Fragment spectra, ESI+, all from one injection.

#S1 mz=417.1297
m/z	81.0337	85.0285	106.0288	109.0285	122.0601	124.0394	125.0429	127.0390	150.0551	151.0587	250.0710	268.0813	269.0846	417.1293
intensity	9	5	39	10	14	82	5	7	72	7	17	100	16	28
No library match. Formula candidates: C20H21N2O8+, score 0.77. The first would be C20H20N2O8 as [M+H]+. Assuming C20H21N2O8+: fragments: 268.0813 C12H14NO6+, 250.0710 C12H12NO5+, 150.0551 C8H8NO2+, 127.0390 C6H7O3+, 124.0394 C6H6NO2+, 122.0601 C7H8NO+, 109.0285 C6H5O2+, 106.0288 C6H4NO+, 85.0285 C4H5O2+, 81.0337 C5H5O+. RT 126 s.

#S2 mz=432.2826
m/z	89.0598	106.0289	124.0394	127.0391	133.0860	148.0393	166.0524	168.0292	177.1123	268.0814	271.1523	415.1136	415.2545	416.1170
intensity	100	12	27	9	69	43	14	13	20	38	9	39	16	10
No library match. No formula scored well. Small ions: 133.0860 C6H13O3+, 127.0391 C6H7O3+, 124.0394 C6H6NO2+, 89.0598 C4H9O2+. RT 127 s.

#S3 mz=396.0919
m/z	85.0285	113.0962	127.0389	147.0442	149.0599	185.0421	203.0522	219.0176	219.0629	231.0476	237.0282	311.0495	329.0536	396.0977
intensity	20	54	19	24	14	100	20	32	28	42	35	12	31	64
annotation	C4H5O2+	C7H13O+	C6H7O3+	C9H7O2+	C9H9O2+	C6H10NaO5+	C6H12NaO6+	-	C10H12NaO4+	C7H12NaO7+	-	-	-	-
[M+Na]+ of C15H19NO10; a weak lead is DIMBOA + O-Hex, COc1ccc2c(c1)OC(OC1OC(CO)C(O)C(O)C1O)C(=O)N2O or something close to it. This scan alone may not settle the call. (p = 0.54). RT 127 s.
Possible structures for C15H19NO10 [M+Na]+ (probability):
DIMBOA + O-Hex, COc1ccc2c(c1)OC(OC1OC(CO)C(O)C(O)C1O)C(=O)N2O (0.54)
other (0.46)

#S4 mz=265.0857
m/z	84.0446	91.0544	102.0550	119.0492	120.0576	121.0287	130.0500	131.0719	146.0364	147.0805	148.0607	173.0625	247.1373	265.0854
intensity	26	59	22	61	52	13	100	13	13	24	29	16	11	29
Composition C17H13O3+; not identified further. This scan alone may not settle the call. RT 127 s.

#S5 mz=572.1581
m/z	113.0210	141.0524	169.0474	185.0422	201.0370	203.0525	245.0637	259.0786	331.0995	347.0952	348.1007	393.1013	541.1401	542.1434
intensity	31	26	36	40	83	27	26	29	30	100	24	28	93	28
annotation	C3H6NaO3+	C5H10NaO3+	C6H10NaO4+	C6H10NaO5+	C6H10NaO6+	C6H12NaO6+	C8H14NaO7+	C9H16NaO7+	C12H20NaO9+	C12H20NaO10+	-	-	C21H28NNaO14+•	-
Best ion formula, uncertain: C22H31NNaO15+. (p = 0.64). RT 128 s.

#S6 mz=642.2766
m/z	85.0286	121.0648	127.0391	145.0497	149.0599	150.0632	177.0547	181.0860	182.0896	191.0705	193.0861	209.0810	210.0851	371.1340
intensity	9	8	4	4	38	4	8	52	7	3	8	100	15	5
annotation	C4H5O2+	C8H9O+	C6H7O3+	-	C9H9O2+	-	C10H9O3+	C10H13O3+	-	-	C11H13O3+	C11H13O4+	-	C17H23O9+
Likely formula C30H40O14 ([M+NH4]+, ion C30H44NO14+). (p = 0.86). RT 128 s.

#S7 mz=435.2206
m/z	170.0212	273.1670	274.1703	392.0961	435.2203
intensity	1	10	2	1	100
annotation	-	C12H26NaO5+	-	-	C18H36NaO10+ (precursor)
Likely formula C18H36O10 ([M+Na]+, ion C18H36NaO10+). This scan alone may not settle the call. (p = 0.89). RT 128 s.

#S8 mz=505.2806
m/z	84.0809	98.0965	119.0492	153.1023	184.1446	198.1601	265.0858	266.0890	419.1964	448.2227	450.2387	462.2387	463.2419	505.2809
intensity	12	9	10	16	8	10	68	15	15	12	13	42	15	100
annotation	C5H10N+	C6H12N+	C8H7O+	C8H13N2O+	C9H18N3O+	C10H20N3O+	C17H13O3+	-	C25H27N2O4+	C26H30N3O4+	C26H32N3O4+	C27H32N3O4+	-	C29H37N4O4+ (precursor)
Best ion formula, uncertain: C29H37N4O4+. (p = 0.59). RT 128 s.

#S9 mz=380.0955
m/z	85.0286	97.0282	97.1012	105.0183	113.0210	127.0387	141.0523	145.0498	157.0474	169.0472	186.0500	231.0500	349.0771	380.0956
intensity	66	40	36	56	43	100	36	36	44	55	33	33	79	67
annotation	C4H5O2+	C5H5O2+	C7H13+	C3H5O4+	C3H6NaO3+	C6H7O3+	C5H10NaO3+	C6H9O4+	C5H10NaO4+	C6H10NaO4+	-	C9H11O7+	C14H16NNaO8+•	C15H19NNaO9+ (precursor)
Likely formula C15H19NO9 ([M+Na]+, ion C15H19NNaO9+). (p = 0.78). RT 129 s.
Possible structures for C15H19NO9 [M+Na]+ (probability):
CON1C(=O)C(OC2OC(CO)C(O)C(O)C2O)Oc2ccccc21 (0.44)
COc1ccc2c(c1)OC(C1(O)COC(CO)C(O)C1O)C(=O)N2O (0.03)
other (0.53)

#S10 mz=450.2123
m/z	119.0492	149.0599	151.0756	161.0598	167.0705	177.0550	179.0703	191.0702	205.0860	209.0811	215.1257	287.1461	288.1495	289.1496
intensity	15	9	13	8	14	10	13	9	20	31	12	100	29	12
Composition C23H32NO8+; not identified further. This scan alone may not settle the call. RT 129 s.

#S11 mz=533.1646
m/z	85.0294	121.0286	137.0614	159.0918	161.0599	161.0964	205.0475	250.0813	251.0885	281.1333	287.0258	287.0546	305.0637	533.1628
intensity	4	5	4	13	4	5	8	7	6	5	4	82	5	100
annotation	C4H5O2+	C7H5O2+	-	-	C10H9O2+	C11H13O+	C9H10NaO4+	-	C11H16NaO5+	C22H17+	C7H11O12+	C15H11O6+	C13H14NaO7+	C24H30NaO12+ (precursor)
Likely formula C24H30O12 ([M+Na]+, ion C24H30NaO12+). This scan alone may not settle the call. (p = 0.79). RT 129 s.

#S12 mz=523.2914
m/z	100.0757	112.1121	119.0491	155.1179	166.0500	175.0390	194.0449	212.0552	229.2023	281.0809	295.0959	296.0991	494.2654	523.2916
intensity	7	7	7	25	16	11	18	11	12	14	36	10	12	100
annotation	C5H10NO+	C7H14N+	C8H7O+	C8H15N2O+	C8H8NO3+	C10H7O3+	C9H8NO4+	C9H10NO5+	C11H25N4O+	C17H13O4+	C18H15O4+	-	C28H36N3O5+	C29H39N4O5+ (precursor)
Likely formula C29H38N4O5 ([M+H]+, ion C29H39N4O5+). (p = 0.87). RT 129 s.
Possible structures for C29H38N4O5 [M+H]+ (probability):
Ephedradine B, COc1cc(C2Oc3ccc4cc3C2C(=O)N2CCCCNCCCNC4CC(O)=NCCC2)ccc1O (0.18)
COc1cc2cc3c1OC(c1ccc(O)cc1)C3C(=O)N1CCCCNCCCNC2CC(=O)NCCC1 (0.04)
other (0.78)

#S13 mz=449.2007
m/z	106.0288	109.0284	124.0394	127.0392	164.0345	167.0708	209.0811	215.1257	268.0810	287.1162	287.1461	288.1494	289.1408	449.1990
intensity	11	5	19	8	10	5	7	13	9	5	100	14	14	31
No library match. No formula scored well. Small ions: 127.0392 C6H7O3+, 124.0394 C6H6NO2+. RT 130 s.

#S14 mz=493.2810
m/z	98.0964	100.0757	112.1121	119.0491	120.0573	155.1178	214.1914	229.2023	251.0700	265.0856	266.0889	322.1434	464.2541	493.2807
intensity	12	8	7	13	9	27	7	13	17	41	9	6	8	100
annotation	C6H12N+	C5H10NO+	C7H14N+	C8H7O+	C8H8O+•	C8H15N2O+	C11H24N3O+	C11H25N4O+	C16H11O3+	C17H13O3+	-	C20H20NO3+	C27H34N3O4+	C28H37N4O4+ (precursor)
[M+H]+ of C28H36N4O4; a weak lead is O=C1CC2NCCCNCCCCN(CCCN1)C(=O)C1c3c(cccc32)OC1c1ccc(O)cc1 or something close to it. (p = 0.51). RT 131 s.
Possible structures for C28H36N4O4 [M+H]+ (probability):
O=C1C2c3cc(ccc3OC2c2ccc(O)cc2)C2CC(O)=NCCCN1CCCCNCCCN2 (0.27)
O=C1CC2NCCCNCCCCN(CCCN1)C(=O)C=Cc1ccc(O)c(c1)Oc1ccc2cc1 (0.15)
O=C1CC2NCCCNCCCCN(CCCN1)C(=O)C1c3c(cccc32)OC1c1ccc(O)cc1 (0.14)
other (0.44)

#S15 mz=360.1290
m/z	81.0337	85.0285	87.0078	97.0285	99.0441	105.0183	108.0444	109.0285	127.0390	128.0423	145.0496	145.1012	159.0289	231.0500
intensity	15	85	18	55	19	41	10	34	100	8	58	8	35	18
annotation	C5H5O+	C4H5O2+	C3H3O3+	C5H5O2+	C5H7O2+	C3H5O4+	-	C6H5O2+	C6H7O3+	-	C6H9O4+	C11H13+	C6H7O5+	C9H11O7+
Likely O=C(O)CC(=O)OCC1OC(Oc2ccccc2)C(O)C(O)C1O or a close isomer (C15H18O9, [M+NH4]+). (p = 0.72). RT 131 s.
Possible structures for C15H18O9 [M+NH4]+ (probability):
O=C(O)CC(=O)OCC1OC(Oc2ccccc2)C(O)C(O)C1O (0.72)
other (0.28)

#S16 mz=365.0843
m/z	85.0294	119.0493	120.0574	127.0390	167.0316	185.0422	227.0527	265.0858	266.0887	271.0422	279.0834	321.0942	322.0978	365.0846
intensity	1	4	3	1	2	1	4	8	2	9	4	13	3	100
annotation	C4H5O2+	C8H7O+	C8H8O+•	C6H7O3+	C6H8NaO4+	C6H10NaO5+	C8H12NaO6+	-	-	C9H12NaO8+	C12H16NaO6+	C14H18NaO7+	-	C15H18NaO9+ (precursor)
[M+Na]+ of C15H18O9; a weak lead is O=C(O)CC(=O)OCC1OC(Oc2ccccc2)C(O)C(O)C1O or something close to it. (p = 0.67). RT 131 s.
Possible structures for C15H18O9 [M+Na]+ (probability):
O=C(O)CC(=O)OCC1OC(Oc2ccccc2)C(O)C(O)C1O (0.67)
other (0.33)

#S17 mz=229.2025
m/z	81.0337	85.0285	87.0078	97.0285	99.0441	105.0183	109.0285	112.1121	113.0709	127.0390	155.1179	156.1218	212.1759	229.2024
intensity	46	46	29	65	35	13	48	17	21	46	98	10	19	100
Composition C11H25N4O+; not identified further. This scan alone may not settle the call. RT 132 s.

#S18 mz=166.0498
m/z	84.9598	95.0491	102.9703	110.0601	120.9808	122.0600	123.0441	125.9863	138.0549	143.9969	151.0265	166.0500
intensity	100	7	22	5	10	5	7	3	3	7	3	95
Composition C8H8NO3+; not identified further. May be an in-source fragment. Much of the strong signal is not assigned to this ion. RT 132 s.

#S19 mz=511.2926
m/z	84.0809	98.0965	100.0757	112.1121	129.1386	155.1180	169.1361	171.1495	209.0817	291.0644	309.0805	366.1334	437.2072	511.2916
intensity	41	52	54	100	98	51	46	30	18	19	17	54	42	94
annotation	C5H10N+	C6H12N+	C5H10NO+	C7H14N+	C7H17N2+	C8H15N2O+	-	C9H19N2O+	-	-	-	C21H20NO5+	C25H29N2O5+	C28H39N4O5+ (precursor)
Best ion formula, uncertain: C28H39N4O5+. This ion alone may not settle the call. (p = 0.71). RT 132 s.

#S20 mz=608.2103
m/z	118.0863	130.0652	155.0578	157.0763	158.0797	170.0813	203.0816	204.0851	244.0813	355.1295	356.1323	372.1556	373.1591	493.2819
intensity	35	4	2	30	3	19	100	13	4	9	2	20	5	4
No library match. No formula scored well. Small ions: 170.0813 C8H12NO3+, 157.0763 C10H9N2+, 118.0863 C5H12NO2+. RT 133 s.

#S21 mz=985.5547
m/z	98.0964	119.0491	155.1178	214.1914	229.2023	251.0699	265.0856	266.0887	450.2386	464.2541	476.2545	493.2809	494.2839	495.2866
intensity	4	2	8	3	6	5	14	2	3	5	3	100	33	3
annotation	C6H12N+	-	C8H15N2O+	-	C11H25N4O+	C16H11O3+	-	-	-	-	-	-	-	-
Best ion formula, uncertain: C56H73N8O8+. (p = 0.62). RT 133 s.

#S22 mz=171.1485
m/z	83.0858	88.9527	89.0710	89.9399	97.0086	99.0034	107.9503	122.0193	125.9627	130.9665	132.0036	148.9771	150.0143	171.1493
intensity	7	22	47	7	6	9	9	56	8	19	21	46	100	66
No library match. No formula scored well. Small ions: 89.0710 C3H9N2O+, 83.0858 C6H11+. RT 134 s.

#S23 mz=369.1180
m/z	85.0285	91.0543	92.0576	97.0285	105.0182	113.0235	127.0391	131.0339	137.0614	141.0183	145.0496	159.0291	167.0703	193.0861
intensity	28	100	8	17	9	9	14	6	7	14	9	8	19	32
annotation	C4H5O2+	C7H7+	-	C5H5O2+	C3H5O4+	C5H5O3+	C6H7O3+	C5H7O4+	-	C6H5O4+	C6H9O4+	C6H7O5+	C9H11O3+	C11H13O3+
Likely formula C17H20O9 ([M+H]+, ion C17H21O9+). (p = 0.81). RT 135 s.

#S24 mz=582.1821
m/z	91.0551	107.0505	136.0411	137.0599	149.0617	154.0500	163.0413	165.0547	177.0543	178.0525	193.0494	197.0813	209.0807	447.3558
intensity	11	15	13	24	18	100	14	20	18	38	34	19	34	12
annotation	C7H7+	-	-	C8H9O2+	-	C7H8NO3+	-	C9H9O3+	C10H9O3+	-	C10H9O4+	C10H13O4+	C11H13O4+	-
Best ion formula, uncertain: C26H32NO14+. This scan alone may not settle the call. (p = 0.71). RT 136 s.

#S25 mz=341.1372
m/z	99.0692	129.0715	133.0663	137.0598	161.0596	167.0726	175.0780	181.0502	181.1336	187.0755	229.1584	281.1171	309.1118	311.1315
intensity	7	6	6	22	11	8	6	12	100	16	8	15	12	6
Best ion formula, uncertain: C20H21O5+. This scan alone may not settle the call. Much of the strong signal is not assigned to this ion. RT 136 s.

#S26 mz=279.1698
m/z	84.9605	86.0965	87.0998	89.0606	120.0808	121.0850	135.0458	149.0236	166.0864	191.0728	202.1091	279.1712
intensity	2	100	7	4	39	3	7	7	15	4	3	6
annotation	-	C5H12N+	-	-	C8H10N+	-	-	C8H5O3+	C9H12NO2+	-	-	C15H23N2O3+ (precursor)
[M+H]+ of C15H22N2O3; a weak lead is H-Leu-Phe-OH, CC(C)CC(N)C(=O)NC(Cc1ccccc1)C(=O)O or something close to it. Likely class: Carboxylic acids and derivatives. (p = 0.51). RT 137 s.
Possible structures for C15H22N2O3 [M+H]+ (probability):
H-Leu-Phe-OH, CC(C)CC(N)C(=O)NC(Cc1ccccc1)C(=O)O (0.51)
H-Ile-Phe, CCC(C)C(N)C(=O)NC(Cc1ccccc1)C(=O)O (0.06)
other (0.43)

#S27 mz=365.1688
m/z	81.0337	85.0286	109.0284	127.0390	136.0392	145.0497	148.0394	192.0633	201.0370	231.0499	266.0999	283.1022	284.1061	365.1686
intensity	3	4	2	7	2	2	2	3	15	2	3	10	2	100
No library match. No formula scored well. Small ions: 145.0497 C6H9O4+, 127.0390 C6H7O3+, 109.0284 C6H5O2+, 85.0286 C4H5O2+, 81.0337 C5H5O+. RT 137 s.

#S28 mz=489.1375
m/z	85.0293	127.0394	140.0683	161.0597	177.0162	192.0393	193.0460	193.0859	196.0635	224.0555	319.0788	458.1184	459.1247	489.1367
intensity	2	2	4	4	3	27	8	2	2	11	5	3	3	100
annotation	C4H5O2+	C6H7O3+	-	C10H9O2+	C7H6NaO4+	C8H9NaO4+•	-	C11H13O3+	-	-	C14H16NaO7+	C21H23NaO10+•	C21H24NaO10+	C22H26NaO11+ (precursor)
Likely formula C22H26O11 ([M+Na]+, ion C22H26NaO11+). (p = 0.88). RT 137 s.

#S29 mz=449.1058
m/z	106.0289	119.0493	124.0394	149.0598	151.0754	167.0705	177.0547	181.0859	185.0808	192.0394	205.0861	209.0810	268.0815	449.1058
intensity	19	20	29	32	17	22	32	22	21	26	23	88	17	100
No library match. No formula scored well. Small ions: 124.0394 C6H6NO2+. RT 137 s.

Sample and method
Sample origin: Zea mays
Acquired on: Q-Exactive
Preparation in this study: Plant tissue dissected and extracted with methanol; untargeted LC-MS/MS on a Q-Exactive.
Material: corn plant tissue
Extract: methanol
Treatment: untreated control
Title: Corn-Bacillus Interaction V
